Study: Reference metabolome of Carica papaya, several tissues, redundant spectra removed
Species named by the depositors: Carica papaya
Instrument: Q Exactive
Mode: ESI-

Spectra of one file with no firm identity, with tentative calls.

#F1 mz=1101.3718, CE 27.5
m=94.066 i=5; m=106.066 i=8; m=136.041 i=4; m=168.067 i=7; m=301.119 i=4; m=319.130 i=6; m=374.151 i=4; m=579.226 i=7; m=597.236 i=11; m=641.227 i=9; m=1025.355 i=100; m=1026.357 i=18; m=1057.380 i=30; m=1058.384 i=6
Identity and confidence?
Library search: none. Formula: undetermined. By mass alone: 168.067 C8H10NO3-, 106.066 C7H8N-.

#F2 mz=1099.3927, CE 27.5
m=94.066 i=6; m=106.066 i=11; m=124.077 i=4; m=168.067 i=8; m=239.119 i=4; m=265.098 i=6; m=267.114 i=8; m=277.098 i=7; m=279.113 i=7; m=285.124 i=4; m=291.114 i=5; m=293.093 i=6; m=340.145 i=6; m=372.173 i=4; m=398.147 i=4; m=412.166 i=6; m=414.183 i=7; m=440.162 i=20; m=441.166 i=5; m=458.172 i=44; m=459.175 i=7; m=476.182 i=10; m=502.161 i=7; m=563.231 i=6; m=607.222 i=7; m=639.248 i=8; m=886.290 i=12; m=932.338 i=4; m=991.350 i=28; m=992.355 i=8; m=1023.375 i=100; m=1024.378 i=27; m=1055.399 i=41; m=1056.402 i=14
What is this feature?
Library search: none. Formula: undetermined. By mass alone: 168.067 C8H10NO3-, 106.066 C7H8N-, 94.066 C6H8N-.

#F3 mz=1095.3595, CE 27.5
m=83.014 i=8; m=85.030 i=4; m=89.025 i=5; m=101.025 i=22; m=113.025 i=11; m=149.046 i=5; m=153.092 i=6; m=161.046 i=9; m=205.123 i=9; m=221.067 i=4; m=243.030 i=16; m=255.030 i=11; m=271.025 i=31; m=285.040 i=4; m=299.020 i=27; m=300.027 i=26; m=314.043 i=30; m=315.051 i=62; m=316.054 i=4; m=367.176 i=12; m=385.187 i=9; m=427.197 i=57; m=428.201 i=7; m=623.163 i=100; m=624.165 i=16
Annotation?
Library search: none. Formula: undetermined. By mass alone: 113.025 C5H5O3-, 101.025 C4H5O3-, 89.025 C3H5O3-, 83.014 C4H3O2-.

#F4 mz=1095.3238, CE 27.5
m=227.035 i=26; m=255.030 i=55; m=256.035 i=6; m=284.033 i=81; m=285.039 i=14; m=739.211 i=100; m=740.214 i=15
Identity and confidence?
Ion formula probably C49H59O28-.
Peak formulas, by exact mass: 227.035 C13H7O4-; 284.033 C15H8O6-•; 739.211 C33H39O19-

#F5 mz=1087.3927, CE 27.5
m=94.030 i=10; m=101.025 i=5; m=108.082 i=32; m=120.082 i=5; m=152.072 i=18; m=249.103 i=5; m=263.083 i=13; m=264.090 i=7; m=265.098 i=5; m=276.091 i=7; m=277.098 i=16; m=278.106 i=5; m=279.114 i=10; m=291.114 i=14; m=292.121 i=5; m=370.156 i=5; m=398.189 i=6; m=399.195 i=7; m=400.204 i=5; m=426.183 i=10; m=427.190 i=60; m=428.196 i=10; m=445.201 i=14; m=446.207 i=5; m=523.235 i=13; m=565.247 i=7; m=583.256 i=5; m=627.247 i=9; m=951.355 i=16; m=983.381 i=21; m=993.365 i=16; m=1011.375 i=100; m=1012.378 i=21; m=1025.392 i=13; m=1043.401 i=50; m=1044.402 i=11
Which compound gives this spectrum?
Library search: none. Formula: undetermined. By mass alone: 152.072 C8H10NO2-, 108.082 C7H10N-, 101.025 C4H5O3-, 94.030 C5H4NO-.

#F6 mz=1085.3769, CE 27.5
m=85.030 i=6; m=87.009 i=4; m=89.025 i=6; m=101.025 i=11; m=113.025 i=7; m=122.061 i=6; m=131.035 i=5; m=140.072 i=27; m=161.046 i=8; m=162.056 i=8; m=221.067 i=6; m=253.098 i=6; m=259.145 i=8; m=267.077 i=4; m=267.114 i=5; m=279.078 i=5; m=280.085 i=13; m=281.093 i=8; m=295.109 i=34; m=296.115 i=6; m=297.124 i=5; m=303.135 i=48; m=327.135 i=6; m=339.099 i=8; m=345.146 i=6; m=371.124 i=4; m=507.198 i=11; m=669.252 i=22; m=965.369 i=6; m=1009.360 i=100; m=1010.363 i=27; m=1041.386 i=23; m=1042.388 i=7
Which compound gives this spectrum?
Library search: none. Formula: undetermined. Neutral losses: CO2 to 1041.386. By mass alone: 140.072 C7H10NO2-, 122.061 C7H8NO-, 113.025 C5H5O3-, 101.025 C4H5O3-, 89.025 C3H5O3-, 85.030 C4H5O2-.

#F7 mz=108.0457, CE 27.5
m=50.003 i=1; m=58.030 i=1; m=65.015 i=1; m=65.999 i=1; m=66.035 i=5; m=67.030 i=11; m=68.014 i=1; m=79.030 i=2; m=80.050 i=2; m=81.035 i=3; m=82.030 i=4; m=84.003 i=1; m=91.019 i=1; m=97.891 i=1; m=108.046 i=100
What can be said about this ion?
Ion C6H6NO-, likely [M-H]- of C6H7NO; structure open.
Peak formulas, by exact mass: 50.003 C3N- (C3H6O lost); 58.030 C2H4NO- (C4H2 lost); 65.999 C3NO- (C3H6 lost); 66.035 C4H4N- (C2H2O lost); 68.014 C3H2NO- (C3H4 lost); 80.050 C5H6N- (CO lost); 81.035 C5H5O- (HCN lost); 82.030 C4H4NO- (C2H2 lost); 108.046 C6H6NO- (precursor)
Structure candidates for C6H7NO [M-H]-, most likely first: 0.21 2-aminophenol, Nc1ccccc1O; 0.04 1,2-dihydroazepin-5-one, O=C1C=CCNC=C1; 0.75 something else

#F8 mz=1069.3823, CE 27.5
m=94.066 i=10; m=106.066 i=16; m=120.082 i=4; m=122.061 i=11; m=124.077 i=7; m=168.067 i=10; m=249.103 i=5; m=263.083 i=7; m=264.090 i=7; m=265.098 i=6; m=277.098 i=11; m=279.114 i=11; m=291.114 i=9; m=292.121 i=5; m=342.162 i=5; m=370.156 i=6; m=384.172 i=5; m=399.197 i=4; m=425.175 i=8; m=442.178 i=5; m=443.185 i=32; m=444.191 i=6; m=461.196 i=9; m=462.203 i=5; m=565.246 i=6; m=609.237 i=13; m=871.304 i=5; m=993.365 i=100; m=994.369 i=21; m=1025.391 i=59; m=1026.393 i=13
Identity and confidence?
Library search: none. Formula: undetermined. By mass alone: 124.077 C7H10NO-, 122.061 C7H8NO-, 106.066 C7H8N-, 94.066 C6H8N-.

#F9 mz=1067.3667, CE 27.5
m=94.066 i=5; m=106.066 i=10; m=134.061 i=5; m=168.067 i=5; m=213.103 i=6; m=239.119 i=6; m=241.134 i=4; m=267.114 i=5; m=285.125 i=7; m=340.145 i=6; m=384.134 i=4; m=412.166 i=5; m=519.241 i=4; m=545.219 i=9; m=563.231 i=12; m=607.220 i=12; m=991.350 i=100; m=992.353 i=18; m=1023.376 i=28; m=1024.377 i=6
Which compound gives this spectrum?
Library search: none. Formula: undetermined. Neutral losses: CO2 to 1023.376. By mass alone: 106.066 C7H8N-.

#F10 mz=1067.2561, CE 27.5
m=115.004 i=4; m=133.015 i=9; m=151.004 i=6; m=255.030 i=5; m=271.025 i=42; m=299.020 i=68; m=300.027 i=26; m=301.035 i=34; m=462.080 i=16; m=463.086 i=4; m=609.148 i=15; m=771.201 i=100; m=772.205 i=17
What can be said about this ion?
Ion formula probably C46H51O29-.
Peak formulas, by exact mass: 115.004 C4H3O4-; 133.015 C4H5O5-; 300.027 C15H8O7-•; 301.035 C15H9O7-; 462.080 C21H18O12-•; 609.148 C27H29O16-; 771.201 C33H39O21-

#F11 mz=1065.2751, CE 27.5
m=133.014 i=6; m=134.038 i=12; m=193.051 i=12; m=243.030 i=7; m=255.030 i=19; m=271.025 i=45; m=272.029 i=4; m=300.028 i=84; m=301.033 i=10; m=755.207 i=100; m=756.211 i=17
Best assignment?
Ion C47H53O28-, likely [M-H]- of C47H54O28; structure open.
Peak formulas, by exact mass: 133.014 C4H5O5-; 134.038 C8H6O2-•; 193.051 C10H9O4-; 243.030 C13H7O5-; 300.028 C15H8O7-•; 755.207 C33H39O20-

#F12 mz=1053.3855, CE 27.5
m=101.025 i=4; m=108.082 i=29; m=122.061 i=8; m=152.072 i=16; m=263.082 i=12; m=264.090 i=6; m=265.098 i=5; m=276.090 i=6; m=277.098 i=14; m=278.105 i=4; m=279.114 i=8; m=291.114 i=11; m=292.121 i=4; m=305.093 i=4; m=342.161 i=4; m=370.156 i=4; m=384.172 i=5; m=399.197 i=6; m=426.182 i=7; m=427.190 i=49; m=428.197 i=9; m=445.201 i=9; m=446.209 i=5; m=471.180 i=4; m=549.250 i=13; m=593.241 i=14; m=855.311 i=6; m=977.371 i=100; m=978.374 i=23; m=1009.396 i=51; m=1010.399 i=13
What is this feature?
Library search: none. Formula: undetermined. Neutral losses: CO2 to 1009.396. By mass alone: 152.072 C8H10NO2-, 122.061 C7H8NO-, 108.082 C7H10N-.

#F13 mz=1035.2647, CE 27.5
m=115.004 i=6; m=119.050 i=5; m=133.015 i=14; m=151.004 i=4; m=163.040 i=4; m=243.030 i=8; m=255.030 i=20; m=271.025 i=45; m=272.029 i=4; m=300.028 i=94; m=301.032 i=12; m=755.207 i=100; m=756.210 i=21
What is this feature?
Ion formula probably C46H51O27-.
Peak formulas, by exact mass: 115.004 C4H3O4-; 119.050 C8H7O-; 133.015 C4H5O5-; 163.040 C9H7O3-; 243.030 C13H7O5-; 300.028 C15H8O7-•; 755.207 C33H39O20-

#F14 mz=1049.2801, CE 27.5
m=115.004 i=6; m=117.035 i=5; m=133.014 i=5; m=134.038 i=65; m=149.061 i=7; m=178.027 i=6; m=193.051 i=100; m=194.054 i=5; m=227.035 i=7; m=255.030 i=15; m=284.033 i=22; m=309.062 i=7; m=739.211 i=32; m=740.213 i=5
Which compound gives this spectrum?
Ion formula probably C47H53O27-.
Peak formulas, by exact mass: 115.004 C4H3O4-; 117.035 C8H5O-; 133.014 C4H5O5-; 134.038 C8H6O2-•; 149.061 C9H9O2-; 193.051 C10H9O4-; 227.035 C13H7O4-; 284.033 C15H8O6-•; 309.062 C14H13O8-; 739.211 C33H39O19-

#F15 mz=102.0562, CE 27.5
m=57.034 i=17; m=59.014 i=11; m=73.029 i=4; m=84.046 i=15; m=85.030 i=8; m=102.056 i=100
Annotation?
[M-H]- of C4H9NO2; best candidate, uncertain: gamma-Aminobutyric acid, NCCCC(=O)O.
Peak formulas, by exact mass: 57.034 C3H5O- (CH3NO lost); 59.014 C2H3O2- (C2H5N lost); 73.029 C3H5O2- (CH3N lost); 84.046 C4H6NO- (H2O lost); 85.030 C4H5O2- (NH3 lost); 102.056 C4H8NO2- (precursor)
Structure candidates for C4H9NO2 [M-H]-, most likely first: 0.57 gamma-Aminobutyric acid, NCCCC(=O)O; 0.43 something else

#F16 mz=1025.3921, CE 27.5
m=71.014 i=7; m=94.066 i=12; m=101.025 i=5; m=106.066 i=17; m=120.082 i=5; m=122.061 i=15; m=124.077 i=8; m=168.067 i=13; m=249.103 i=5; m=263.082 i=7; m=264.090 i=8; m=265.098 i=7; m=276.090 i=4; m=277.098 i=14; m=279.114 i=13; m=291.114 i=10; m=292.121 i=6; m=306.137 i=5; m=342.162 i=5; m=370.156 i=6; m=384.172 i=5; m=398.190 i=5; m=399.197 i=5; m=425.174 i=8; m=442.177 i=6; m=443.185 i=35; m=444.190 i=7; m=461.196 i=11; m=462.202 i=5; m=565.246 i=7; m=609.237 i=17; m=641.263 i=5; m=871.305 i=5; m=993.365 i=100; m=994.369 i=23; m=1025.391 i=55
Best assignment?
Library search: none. Formula: undetermined. Neutral losses: CH4O to 993.365. By mass alone: 124.077 C7H10NO-, 122.061 C7H8NO-, 120.082 C8H10N-, 106.066 C7H8N-, 101.025 C4H5O3-, 94.066 C6H8N-, 71.014 C3H3O2-.
